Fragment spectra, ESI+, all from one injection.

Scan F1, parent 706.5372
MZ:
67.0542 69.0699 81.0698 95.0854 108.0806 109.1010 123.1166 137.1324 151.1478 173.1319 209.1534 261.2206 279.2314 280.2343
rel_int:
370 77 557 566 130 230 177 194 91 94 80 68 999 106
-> Ranked ion formulas (unconfirmed): C38H77NO8P+ (score 0.83, explains 96%). The first would be C38H76NO8P as [M+H]+. If C38H77NO8P+: fragment formulas: 279.2314 C18H31O2+, 261.2206 C18H29O+, 209.1534 C13H21O2+, 173.1319 C13H17+, 151.1478 C11H19+, 137.1324 C10H17+, 123.1166 C9H15+, 109.1010 C8H13+, 108.0806 C7H10N+, 95.0854 C7H11+, 81.0698 C6H9+, 69.0699 C5H9+, 67.0542 C5H7+. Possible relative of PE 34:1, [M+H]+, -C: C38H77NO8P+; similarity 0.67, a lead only. Retention time: 10.6 min.

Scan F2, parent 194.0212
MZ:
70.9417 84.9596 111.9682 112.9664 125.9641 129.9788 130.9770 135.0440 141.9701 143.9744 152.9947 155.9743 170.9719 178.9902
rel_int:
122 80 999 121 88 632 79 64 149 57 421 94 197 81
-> Reads as inorganic or metal-containing ion. (p = 0.80). Retention time: 12.3 min.

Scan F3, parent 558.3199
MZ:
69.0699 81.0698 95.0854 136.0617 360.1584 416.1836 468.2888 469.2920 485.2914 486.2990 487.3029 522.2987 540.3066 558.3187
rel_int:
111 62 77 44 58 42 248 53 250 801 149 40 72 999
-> Small ions: 136.0617 C5H6N5+, 95.0854 C7H11+, 81.0698 C6H9+, 69.0699 C5H9+. Ranked ion formulas (unconfirmed): C27H48N3O7S+ (score 0.34, explains 92%). Retention time: 8.7 min.

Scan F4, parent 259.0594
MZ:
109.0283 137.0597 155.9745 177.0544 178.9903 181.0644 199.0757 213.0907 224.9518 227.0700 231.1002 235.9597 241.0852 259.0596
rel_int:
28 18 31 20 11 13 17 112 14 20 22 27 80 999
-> Ion formula probably C14H11O5+. Retention time: 12.2 min.

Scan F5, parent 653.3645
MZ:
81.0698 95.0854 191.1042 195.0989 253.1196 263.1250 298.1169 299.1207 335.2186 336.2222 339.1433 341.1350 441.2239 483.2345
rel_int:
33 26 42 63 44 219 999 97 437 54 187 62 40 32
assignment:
- - [C10H16NaO2+] [C9H16NaO3+] [C15H18NaO2+] [C13H20NaO4+] [C16H19NaO4+•] - [C18H32NaO4+] - [C17H23O7+] [C18H22NaO5+] [C24H34NaO6+] -
-> Ion formula probably C36H54NaO9+. (p = 0.57). Retention time: 7.3 min.
Ranked candidates for C36H54O9 [M+Na]+: Ganoderic acid Mb, CC(=O)OC(CC=C(C)C(=O)O)C(C)C1CC(OC(C)=O)C2(C)C3=C(CCC12C)C1(C)CCC(OC(C)=O)C(C)(C)C1CC3O (0.11); CC(=O)OC1CC2C(C)(CCC(OC(C)=O)C2(C)C)C2=C1C1(C)C(O)CC(C(C)C(CC=C(C)C(=O)O)OC(C)=O)C1(C)CC2 (0.04); something else (0.85)

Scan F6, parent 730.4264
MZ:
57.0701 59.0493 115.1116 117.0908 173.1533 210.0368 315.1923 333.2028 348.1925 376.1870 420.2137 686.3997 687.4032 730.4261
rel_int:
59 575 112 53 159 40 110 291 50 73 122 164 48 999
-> Small ions: 173.1533 C10H21O2+, 117.0908 C6H13O2+, 115.1116 C7H15O+, 59.0493 C3H7O+, 57.0701 C4H9+. Retention time: 7.8 min.

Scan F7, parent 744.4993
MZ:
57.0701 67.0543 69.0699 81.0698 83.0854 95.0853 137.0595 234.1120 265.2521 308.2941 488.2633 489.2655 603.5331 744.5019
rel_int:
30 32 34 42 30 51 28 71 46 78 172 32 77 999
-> Small ions: 137.0595 C8H9O2+, 95.0853 C7H11+, 83.0854 C6H11+, 81.0698 C6H9+, 69.0699 C5H9+, 67.0543 C5H7+, 57.0701 C4H9+. Retention time: 9.1 min.

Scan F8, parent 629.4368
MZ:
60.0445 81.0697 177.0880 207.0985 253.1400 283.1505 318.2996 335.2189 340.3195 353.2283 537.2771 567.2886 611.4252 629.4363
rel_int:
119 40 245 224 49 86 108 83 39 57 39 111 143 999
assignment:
- [C6H9+] [C9H14NaO2+] [C10H16NaO3+] [C12H22NaO4+] [C13H24NaO5+] - [C18H32NaO4+] - [C18H34NaO5+] - - [C36H60NaO6+ loss of H2O] [C36H62NaO7+ precursor]
-> Likely formula C36H62O7 ([M+Na]+, ion C36H62NaO7+). (p = 0.76). Retention time: 7.4 min.

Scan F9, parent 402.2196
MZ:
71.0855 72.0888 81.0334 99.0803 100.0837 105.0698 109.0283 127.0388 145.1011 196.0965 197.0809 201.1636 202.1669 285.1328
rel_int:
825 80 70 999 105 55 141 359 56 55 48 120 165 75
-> Ion formula probably C20H33O8+. What was isolated is the M+1 isotope of that ion. (p = 0.68). Retention time: 8.2 min.

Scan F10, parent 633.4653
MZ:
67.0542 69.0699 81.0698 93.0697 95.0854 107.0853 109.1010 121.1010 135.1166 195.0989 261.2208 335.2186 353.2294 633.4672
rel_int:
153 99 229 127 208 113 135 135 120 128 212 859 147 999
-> Small ions: 135.1166 C10H15+, 109.1010 C8H13+, 107.0853 C8H11+, 95.0854 C7H11+, 93.0697 C7H9+, 81.0698 C6H9+, 69.0699 C5H9+, 67.0542 C5H7+. Retention time: 9.0 min.

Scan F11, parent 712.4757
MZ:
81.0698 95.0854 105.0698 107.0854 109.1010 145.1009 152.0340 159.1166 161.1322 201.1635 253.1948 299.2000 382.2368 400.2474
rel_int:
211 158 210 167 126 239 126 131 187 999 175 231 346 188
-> Small ions: 161.1322 C12H17+, 159.1166 C12H15+, 145.1009 C11H13+, 109.1010 C8H13+, 107.0854 C8H11+, 105.0698 C8H9+, 95.0854 C7H11+, 81.0698 C6H9+. Ranked ion formulas (unconfirmed): C42H66NO8+ (score 0.22, explains 96%). Retention time: 7.7 min.

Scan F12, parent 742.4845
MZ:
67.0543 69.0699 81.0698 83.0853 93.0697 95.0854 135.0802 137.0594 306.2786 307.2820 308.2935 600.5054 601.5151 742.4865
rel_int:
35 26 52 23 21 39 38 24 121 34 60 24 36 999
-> Small ions: 135.0802 C9H11O+, 95.0854 C7H11+, 93.0697 C7H9+, 83.0853 C6H11+, 81.0698 C6H9+, 69.0699 C5H9+, 67.0543 C5H7+. Ranked ion formulas (unconfirmed): C38H68N3O11+ (score 0.20, explains 95%). Retention time: 7.8 min.

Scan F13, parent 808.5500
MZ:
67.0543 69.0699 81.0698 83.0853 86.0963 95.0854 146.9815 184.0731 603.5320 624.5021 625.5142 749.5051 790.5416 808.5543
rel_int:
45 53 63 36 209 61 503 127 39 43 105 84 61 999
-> Neutral losses: H2O to 790.5416. Small ions: 95.0854 C7H11+, 86.0963 C5H12N+, 83.0853 C6H11+, 81.0698 C6H9+, 69.0699 C5H9+, 67.0543 C5H7+. Retention time: 8.4 min.

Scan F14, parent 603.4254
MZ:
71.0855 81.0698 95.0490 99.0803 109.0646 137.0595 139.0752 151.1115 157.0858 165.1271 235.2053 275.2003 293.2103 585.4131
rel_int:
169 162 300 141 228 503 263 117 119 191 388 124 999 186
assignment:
[C5H11+] [C6H9+] [C6H7O+] [C6H11O+] [C7H9O+] [C8H9O2+] [C8H11O2+] [C10H15O+] [C8H13O3+] [C11H17O+] [C16H27O+] [C18H27O2+] [C18H29O3+] [C36H57O6+ loss of H2O]
-> Ion formula probably C36H59O7+. (p = 0.85). Retention time: 7.5 min.

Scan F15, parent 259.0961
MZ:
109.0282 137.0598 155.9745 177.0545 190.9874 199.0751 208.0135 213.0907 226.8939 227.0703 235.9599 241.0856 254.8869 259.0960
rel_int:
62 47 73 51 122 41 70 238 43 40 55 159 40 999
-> Likely formula C15H14O4 ([M+H]+, ion C15H15O4+). Retention time: 12.5 min.

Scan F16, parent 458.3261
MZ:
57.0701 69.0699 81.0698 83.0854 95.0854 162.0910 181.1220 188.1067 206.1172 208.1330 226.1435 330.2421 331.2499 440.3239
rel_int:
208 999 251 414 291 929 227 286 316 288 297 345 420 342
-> Ranked ion formulas (unconfirmed): C28H44NO4+ (score 0.84, explains 95%). If C28H44NO4+: fragment formulas: 330.2421 C21H32NO2+, 226.1435 C12H20NO3+, 208.1330 C12H18NO2+, 206.1172 C12H16NO2+, 188.1067 C12H14NO+, 181.1220 C11H17O2+, 162.0910 C10H12NO+, 95.0854 C7H11+, 83.0854 C6H11+, 81.0698 C6H9+, 69.0699 C5H9+, 57.0701 C4H9+. Retention time: 7.4 min.

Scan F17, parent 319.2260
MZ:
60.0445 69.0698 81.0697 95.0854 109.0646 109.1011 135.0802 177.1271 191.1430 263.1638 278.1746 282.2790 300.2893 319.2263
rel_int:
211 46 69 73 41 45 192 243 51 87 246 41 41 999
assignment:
- [C5H9+] [C6H9+] [C7H11+] [C7H9O+] [C8H13+] [C9H11O+] [C12H17O+] [C13H19O+] [C16H23O3+ loss of C4H8] - - - [C20H31O3+ precursor]
-> Likely formula C20H30O3 ([M+H]+, ion C20H31O3+). (p = 0.74). Retention time: 8.9 min.

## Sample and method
Source: Alternaria
MS platform: Q Exactive
Study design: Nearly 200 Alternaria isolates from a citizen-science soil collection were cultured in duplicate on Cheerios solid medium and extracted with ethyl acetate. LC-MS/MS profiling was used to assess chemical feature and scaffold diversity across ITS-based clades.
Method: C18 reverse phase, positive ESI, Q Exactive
Time: 3 weeks
Material: fungal culture extract
Extract: ethyl acetate
Study: Chemical and Genetic Fungal Diversity
